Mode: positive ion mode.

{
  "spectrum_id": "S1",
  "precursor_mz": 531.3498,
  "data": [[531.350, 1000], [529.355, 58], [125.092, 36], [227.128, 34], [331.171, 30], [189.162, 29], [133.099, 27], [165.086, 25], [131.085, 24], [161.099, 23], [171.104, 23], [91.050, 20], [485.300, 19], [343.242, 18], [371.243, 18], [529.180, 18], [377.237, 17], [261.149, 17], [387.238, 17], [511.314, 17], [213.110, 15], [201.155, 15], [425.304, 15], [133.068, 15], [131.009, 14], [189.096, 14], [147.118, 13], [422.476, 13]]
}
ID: By mass alone: 147.118 C11H15+, 131.085 C10H11+. tR 361 s.

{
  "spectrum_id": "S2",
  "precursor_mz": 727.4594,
  "data": [[727.458, 1000, "C37H68NaO12+ (precursor)"], [383.203, 359, "C18H32NaO7+"], [365.135, 155], [384.206, 116], [641.354, 52, "C31H54NaO12+ loss of C6H14"], [725.437, 41], [199.093, 31, "C8H16NaO4+"], [127.038, 28, "C6H7O3+"], [271.152, 25], [327.138, 24, "C23H19O2+"], [171.063, 23, "C6H12NaO4+"], [385.206, 23], [303.141, 22, "C12H24NaO7+"], [267.122, 22], [243.122, 22], [227.125, 21, "C10H20NaO4+"], [463.249, 20, "C20H40NaO10+"], [215.089, 20, "C8H16NaO5+"], [724.414, 20], [642.349, 19], [724.458, 19], [287.145, 19], [156.075, 18], [207.065, 18, "C11H11O4+"], [366.141, 18], [601.324, 17], [193.121, 16, "C10H18NaO2+"], [419.235, 16]]
}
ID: Ion C37H68NaO12+, likely [M+Na]+ of C37H68O12; structure open. A better scan would help confirm this. tR 362 s.

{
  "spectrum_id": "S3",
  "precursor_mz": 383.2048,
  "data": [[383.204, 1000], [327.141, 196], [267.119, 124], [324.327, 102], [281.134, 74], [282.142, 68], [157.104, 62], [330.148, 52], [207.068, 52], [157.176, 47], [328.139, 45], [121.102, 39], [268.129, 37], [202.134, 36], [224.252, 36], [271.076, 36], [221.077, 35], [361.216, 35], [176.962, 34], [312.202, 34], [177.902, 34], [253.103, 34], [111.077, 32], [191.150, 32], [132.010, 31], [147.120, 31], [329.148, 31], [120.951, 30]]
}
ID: Tentatively Tributyl citrate, CCCCOC(=O)CC(O)(CC(=O)OCCCC)C(=O)OCCCC (C18H32O7, [M+Na]+). tR 364 s.

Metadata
Species named by the depositors: Homo sapiens
Instrument: maXis
Preparation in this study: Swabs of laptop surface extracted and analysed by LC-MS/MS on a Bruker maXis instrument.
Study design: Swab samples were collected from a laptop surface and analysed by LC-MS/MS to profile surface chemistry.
Setting: laptop surface
Material: laptop surface swab
Study: laptop v3
